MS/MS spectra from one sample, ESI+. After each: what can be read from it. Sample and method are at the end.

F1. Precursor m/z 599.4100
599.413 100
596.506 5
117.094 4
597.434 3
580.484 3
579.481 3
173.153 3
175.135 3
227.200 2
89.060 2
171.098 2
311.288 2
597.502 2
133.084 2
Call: Small ions: 89.060 C4H9O2+. Often a marker: 89.060 (polyethylene glycol unit); isomers are possible. Eluted at 512 s.

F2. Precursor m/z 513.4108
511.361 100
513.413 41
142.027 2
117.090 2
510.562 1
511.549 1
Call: Best ion formula, uncertain: C28H58NaO6+. Another ion of the same compound would help confirm this. Much of the strong signal is not assigned to this ion. Eluted at 512 s.

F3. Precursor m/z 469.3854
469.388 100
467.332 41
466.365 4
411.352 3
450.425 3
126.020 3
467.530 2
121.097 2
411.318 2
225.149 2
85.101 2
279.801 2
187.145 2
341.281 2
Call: Best ion formula, uncertain: C26H54NaO5+. Another ion of the same compound would help confirm this. Eluted at 514 s.

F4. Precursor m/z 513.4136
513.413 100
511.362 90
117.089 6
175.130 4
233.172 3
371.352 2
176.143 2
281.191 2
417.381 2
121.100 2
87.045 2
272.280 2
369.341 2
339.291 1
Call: Best ion formula, uncertain: C28H58NaO6+. Another ion of the same compound would help confirm this. Eluted at 513 s.

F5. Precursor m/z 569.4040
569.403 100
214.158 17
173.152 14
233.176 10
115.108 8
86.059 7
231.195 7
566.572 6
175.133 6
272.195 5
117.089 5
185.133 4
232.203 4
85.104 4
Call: Best ion formula, uncertain: C30H58NaO8+. This scan alone may not settle the call. Eluted at 512 s.

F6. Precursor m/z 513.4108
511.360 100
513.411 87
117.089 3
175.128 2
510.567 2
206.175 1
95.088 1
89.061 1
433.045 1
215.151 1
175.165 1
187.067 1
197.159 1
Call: Best ion formula, uncertain: C28H58NaO6+. Another ion of the same compound would help confirm this. Eluted at 513 s.

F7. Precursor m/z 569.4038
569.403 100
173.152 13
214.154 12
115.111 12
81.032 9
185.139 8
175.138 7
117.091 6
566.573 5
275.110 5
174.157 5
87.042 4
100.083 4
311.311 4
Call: Best ion formula, uncertain: C30H58NaO8+. This scan alone may not settle the call. Eluted at 513 s.

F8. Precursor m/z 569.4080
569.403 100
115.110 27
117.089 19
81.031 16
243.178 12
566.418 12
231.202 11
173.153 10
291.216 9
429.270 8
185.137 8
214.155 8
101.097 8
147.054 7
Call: Small ions: 101.097 C6H13O+. Eluted at 515 s.

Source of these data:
Source: Homo sapiens
Mass spectrometer: maXis impact HD
Extract: 90% ethanol-water
Method: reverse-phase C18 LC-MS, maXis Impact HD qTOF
Material: stool (fecal swab)
Dataset: American Gut Phase 1 - Metabolomics
Accession: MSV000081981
